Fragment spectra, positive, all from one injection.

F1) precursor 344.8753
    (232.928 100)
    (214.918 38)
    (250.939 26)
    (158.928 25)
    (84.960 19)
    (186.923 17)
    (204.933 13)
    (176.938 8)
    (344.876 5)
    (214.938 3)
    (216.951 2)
Reads as inorganic or metal-containing ion. (p = 0.80).

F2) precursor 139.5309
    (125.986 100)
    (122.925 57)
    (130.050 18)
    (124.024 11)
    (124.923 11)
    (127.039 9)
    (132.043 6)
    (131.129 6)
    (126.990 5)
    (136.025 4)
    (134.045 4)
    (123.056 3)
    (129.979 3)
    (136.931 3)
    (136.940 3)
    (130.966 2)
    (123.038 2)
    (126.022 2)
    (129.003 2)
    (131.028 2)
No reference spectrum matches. No formula scored well.

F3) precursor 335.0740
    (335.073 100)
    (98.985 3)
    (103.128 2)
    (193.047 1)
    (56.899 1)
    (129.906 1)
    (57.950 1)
Ion formula C9H20O11P+; adduct and structure open. This scan alone may not settle the call.

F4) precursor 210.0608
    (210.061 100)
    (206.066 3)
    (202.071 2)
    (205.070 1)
Ion formula C6H12NO7+; adduct and structure open. This scan alone may not settle the call.

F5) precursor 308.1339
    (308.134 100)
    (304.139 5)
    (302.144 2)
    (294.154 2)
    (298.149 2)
Ion formula C12H22NO8+; adduct and structure open. This scan alone may not settle the call.

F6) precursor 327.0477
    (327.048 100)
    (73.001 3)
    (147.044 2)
Ion formula C12H16KO8+; adduct and structure open. Another ion of the same compound would help confirm this.

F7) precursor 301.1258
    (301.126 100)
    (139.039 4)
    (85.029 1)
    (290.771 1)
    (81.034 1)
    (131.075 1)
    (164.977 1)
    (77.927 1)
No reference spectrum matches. Tentative formulas, best first: C12H22NaO7+ 0.09. By mass alone: 81.034 C5H5O+.

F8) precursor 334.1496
    (137.060 100) (C8H9O2+)
    (172.097 4)
    (85.029 3)
[M+NH4]+ of C14H20O8; probably 2-Hydroxy-4-(2-hydroxyethyl)phenyl-beta-D-glucopyranoside, OCCc1ccc(OC2OC(CO)C(O)C(O)C2O)c(O)c1 or a near isomer. Class: Organooxygen compounds. (p = 0.73).
Candidates for C14H20O8 [M+NH4]+, with the chance of each: 2-Hydroxy-4-(2-hydroxyethyl)phenyl-beta-D-glucopyranoside, OCCc1ccc(OC2OC(CO)C(O)C(O)C2O)c(O)c1 0.11 | Hydroxytyrosol 1-O-glucoside, OCC1OC(OCCc2ccc(O)c(O)c2)C(O)C(O)C1O 0.08 | Cimidahurinine, OCCc1ccc(O)c(OC2OC(CO)C(O)C(O)C2O)c1 0.05 | other 0.76
